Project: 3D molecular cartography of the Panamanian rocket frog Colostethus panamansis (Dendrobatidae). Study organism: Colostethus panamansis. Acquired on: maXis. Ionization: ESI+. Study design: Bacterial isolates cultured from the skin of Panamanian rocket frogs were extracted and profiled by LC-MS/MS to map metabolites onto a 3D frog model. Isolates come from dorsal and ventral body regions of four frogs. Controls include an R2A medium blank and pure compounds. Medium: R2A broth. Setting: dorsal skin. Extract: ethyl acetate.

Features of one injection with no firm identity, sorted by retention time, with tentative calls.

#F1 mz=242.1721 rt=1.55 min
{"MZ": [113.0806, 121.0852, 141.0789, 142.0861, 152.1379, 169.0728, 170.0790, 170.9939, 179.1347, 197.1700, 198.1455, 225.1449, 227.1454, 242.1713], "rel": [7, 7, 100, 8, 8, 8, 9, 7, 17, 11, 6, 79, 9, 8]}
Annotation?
Precursor loses NH3 to 225.1449. By mass alone: 121.0852 C5H13O3+, 113.0806 C4H9N4+.

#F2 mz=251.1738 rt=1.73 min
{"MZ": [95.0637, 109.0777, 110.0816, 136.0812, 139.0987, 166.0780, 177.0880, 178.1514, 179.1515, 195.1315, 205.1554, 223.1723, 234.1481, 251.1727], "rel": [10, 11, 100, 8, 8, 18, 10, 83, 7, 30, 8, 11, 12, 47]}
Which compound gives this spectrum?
Precursor loses NH3 to 234.1481.

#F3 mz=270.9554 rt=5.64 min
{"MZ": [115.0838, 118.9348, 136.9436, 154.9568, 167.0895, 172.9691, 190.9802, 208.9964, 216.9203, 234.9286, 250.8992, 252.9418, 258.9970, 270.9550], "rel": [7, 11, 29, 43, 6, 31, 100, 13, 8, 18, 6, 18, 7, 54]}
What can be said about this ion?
Likely inorganic or metal-containing ion.

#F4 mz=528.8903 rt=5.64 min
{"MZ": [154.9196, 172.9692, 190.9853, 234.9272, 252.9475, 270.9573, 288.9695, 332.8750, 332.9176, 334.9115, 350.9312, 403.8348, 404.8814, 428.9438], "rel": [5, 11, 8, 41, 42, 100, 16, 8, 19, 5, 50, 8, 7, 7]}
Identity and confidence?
Likely inorganic or metal-containing ion.

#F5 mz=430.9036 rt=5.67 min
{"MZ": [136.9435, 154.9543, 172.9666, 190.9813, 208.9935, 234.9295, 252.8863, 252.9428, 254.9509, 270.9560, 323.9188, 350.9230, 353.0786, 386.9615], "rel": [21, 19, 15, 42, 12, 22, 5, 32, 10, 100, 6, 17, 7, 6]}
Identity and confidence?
Likely inorganic or metal-containing ion.

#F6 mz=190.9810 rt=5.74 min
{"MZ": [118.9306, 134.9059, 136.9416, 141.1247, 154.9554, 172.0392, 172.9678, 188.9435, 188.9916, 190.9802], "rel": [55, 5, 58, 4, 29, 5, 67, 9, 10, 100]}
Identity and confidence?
Likely inorganic or metal-containing ion.

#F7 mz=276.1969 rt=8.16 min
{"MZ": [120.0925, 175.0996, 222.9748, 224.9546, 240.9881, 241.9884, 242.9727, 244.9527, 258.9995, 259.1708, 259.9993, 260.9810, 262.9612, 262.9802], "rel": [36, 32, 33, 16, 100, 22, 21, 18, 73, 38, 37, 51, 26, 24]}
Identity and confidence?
Precursor loses NH3 to 259.1708.

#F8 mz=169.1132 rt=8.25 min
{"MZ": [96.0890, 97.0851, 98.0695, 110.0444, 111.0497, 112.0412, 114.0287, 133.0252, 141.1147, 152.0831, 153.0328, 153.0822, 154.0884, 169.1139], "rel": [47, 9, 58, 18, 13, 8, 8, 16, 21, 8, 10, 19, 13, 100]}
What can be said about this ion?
By mass alone: 112.0412 C5H6NO2+.

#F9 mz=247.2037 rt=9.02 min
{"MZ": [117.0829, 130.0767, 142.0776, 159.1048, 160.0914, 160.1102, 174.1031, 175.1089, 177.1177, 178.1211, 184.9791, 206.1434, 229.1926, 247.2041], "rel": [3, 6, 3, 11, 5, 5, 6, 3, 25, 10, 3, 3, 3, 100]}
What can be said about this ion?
Precursor loses H2O to 229.1926.

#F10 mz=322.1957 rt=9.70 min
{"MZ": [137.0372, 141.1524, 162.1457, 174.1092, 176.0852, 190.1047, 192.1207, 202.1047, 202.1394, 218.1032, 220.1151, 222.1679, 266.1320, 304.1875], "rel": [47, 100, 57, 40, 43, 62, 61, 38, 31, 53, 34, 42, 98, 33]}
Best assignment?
Precursor loses H2O to 304.1875, C4H8 to 266.1320.

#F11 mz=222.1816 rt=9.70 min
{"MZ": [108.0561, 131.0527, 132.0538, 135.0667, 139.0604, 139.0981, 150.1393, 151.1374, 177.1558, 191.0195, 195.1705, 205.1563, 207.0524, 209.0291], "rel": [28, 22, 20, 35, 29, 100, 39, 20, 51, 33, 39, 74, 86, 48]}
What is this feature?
Precursor loses NH3 to 205.1563, HCN to 195.1705.

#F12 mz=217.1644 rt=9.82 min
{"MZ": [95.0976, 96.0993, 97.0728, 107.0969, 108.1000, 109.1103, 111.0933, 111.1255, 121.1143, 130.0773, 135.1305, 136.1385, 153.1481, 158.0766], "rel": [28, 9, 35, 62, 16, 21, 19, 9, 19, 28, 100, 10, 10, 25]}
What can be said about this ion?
Not annotated.

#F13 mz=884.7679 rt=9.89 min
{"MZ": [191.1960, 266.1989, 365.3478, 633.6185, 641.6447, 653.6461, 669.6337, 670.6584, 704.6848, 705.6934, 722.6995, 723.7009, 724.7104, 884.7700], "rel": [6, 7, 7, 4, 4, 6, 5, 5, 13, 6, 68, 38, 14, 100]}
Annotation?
Peaks explained: 723.7009 C50H91O2+, 722.6995 C46H92NO4+. Best ion formula, uncertain: C56H102NO6+.

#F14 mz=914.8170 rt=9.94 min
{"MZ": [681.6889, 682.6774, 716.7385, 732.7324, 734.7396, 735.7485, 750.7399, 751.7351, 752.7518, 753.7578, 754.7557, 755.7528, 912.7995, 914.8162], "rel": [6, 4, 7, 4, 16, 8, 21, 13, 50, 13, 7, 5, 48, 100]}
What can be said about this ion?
Best ion formula, uncertain: C58H108NO6+.

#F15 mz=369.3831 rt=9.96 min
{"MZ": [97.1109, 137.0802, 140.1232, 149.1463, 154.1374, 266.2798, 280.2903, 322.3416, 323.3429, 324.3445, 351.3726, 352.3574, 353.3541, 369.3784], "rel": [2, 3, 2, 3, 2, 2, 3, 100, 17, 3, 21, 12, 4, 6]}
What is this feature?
Fragments: 352.3574 C23H46NO+, 351.3726 C23H47N2+. Best ion formula, uncertain: C23H49N2O+. Much of the strong signal is not assigned to this ion.

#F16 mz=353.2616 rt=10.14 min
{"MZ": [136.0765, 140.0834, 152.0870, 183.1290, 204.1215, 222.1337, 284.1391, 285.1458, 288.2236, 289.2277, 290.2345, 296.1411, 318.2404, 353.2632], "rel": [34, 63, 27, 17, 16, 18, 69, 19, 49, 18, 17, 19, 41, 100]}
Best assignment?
No confident match or formula.

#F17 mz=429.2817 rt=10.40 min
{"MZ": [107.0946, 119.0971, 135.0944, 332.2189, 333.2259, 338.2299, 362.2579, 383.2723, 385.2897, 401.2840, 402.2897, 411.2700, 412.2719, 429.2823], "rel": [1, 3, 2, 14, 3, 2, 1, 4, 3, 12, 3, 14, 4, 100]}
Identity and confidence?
Precursor loses H2O to 411.2700, CO to 401.2840, CO2 to 385.2897.

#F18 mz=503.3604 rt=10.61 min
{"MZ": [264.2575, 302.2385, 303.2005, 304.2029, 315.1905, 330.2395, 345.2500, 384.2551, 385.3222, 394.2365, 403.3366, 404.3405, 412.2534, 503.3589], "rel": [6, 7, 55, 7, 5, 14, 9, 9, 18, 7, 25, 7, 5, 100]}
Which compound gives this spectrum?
Candidate ion formulas, none certain: C28H47N4O4+, score 0.24.

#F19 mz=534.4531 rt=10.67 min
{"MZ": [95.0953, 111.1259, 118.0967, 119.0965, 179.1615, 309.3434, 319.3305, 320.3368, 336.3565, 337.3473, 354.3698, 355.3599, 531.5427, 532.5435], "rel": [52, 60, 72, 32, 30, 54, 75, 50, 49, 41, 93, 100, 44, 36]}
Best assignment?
By mass alone: 118.0967 C4H12N3O+.

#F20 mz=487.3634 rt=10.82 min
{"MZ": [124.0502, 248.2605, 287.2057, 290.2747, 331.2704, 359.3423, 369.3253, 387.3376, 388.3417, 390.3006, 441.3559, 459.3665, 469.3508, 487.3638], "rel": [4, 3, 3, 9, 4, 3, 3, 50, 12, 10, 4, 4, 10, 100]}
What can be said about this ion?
Candidate ion formulas, none certain: C28H47N4O3+, score 0.44. Precursor loses H2O to 469.3508.

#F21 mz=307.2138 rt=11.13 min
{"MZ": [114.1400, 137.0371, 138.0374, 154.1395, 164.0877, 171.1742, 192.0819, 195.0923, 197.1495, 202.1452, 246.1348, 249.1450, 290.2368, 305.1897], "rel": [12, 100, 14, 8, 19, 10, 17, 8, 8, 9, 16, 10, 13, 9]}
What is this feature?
Candidate ion formulas, none certain: C21H27N2+, score 0.44; C16H27N4O2+, score 0.27.

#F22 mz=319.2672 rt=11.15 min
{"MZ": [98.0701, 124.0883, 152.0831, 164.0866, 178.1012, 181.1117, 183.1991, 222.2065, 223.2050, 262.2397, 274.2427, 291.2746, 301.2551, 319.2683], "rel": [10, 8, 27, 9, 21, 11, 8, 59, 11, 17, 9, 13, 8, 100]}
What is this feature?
Precursor loses H2O to 301.2551, CO to 291.2746.

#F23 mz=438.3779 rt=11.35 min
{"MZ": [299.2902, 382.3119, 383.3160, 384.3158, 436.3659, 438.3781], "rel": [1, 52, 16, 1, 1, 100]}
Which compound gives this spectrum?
Candidate ion formulas, none certain: C30H48NO+, score 0.18. Precursor loses C4H8 to 382.3119.

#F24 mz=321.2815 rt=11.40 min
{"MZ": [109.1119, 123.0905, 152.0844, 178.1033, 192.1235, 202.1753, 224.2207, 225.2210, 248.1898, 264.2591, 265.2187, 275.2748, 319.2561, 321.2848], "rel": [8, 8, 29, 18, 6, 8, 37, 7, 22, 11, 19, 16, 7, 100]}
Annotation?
Precursor loses CH2O2 to 275.2748, C4H8 to 265.2187.

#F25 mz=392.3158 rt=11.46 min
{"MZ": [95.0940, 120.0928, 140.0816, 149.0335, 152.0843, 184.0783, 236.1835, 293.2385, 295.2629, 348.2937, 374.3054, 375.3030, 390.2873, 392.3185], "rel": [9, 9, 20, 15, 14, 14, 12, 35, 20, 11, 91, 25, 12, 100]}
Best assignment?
Candidate ion formulas, none certain: C24H42NO3+, score 0.88. If right, neutral C24H41NO3, [M+H]+. If C24H42NO3+: fragment formulas: 374.3054 C24H40NO2+, 295.2629 C19H35O2+. Precursor loses H2O to 374.3054.

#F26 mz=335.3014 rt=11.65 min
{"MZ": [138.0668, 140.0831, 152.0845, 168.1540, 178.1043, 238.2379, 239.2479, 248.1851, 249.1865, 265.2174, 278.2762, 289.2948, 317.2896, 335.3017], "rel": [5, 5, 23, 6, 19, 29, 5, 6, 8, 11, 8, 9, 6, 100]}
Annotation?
Precursor loses H2O to 317.2896, CH2O2 to 289.2948.

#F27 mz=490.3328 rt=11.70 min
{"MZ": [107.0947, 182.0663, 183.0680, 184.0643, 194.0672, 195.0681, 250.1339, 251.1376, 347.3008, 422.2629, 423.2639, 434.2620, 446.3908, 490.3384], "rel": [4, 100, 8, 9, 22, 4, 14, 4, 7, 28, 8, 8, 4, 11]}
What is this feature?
Candidate ion formulas, none certain: C25H49NO6P+, score 0.13.

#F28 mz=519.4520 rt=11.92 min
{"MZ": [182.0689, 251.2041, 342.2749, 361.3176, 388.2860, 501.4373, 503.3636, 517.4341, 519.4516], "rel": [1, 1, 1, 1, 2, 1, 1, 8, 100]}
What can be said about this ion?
Candidate ion formulas, none certain: C32H59N2O3+, score 0.16.

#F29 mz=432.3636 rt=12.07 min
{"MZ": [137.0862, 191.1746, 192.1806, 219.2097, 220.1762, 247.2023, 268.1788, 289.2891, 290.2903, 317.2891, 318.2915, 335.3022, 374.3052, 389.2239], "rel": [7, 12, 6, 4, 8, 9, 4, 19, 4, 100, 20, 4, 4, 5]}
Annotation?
Candidate ion formulas, none certain: C24H50NO5+, score 0.09.
